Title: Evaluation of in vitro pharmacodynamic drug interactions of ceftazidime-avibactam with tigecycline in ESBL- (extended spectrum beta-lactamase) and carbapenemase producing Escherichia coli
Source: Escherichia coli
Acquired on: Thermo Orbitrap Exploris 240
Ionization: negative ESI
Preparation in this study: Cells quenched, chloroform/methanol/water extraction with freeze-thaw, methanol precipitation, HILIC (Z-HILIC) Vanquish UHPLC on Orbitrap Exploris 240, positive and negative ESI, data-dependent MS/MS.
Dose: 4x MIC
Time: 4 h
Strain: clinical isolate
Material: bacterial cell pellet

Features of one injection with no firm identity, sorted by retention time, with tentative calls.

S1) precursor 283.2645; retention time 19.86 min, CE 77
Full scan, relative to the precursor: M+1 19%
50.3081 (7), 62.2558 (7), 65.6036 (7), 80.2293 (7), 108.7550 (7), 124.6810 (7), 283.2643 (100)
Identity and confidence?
Tentative composition C18H35O2-. This scan alone may not settle the call.

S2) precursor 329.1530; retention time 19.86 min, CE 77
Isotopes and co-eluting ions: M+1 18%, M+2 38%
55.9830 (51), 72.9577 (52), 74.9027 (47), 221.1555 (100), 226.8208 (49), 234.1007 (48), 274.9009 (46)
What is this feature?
Tentative composition C17H26ClO4-. This scan alone may not settle the call. Much of the strong signal is not assigned to this ion.

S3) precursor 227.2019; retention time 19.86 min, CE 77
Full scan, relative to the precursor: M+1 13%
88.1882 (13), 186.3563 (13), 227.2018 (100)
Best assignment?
Composition C14H27O2-; not identified further. This scan alone may not settle the call.

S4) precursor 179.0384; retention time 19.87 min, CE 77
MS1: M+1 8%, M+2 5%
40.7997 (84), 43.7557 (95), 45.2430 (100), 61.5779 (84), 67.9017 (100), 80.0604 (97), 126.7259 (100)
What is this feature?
Composition C6H11O4S-; not identified further. This scan alone may not settle the call. Much of the strong signal is not assigned to this ion.

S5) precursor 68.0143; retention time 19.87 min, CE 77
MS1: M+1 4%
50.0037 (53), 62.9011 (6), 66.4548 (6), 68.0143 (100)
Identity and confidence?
Ion C3H2NO-, likely [M-H]- of C3H3NO; structure open. This scan alone may not settle the call.
Structure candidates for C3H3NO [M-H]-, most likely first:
12% 2-aminocycloprop-2-en-1-one, Nc1cc1=O
5% Propiolamide, C#CC(N)=O
3% 2-hydroxyprop-2-enenitrile, C=C(O)C#N
80% other
Peak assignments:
50.0037 C3N-
68.0143 C3H2NO- (precursor)

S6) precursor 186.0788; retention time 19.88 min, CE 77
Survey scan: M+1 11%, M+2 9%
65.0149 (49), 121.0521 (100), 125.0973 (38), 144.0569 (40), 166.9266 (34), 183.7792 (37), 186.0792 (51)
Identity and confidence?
Ion C9H8N5-, likely [M-H]- of C9H9N5; structure open.
Peak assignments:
65.0149 C3HN2-
121.0521 C5H5N4-
144.0569 C8H6N3-
186.0792 C9H8N5- (precursor)

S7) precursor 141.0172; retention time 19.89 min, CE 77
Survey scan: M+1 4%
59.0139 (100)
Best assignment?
Tentative composition C4H6NaO4-. This ion alone may not settle the call.
Peak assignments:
59.0139 C2H3O2-

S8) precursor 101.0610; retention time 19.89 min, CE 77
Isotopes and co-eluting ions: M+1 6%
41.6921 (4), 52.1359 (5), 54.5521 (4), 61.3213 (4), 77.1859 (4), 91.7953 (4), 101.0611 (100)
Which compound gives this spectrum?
Composition C5H9O2-; not identified further. This scan alone may not settle the call.
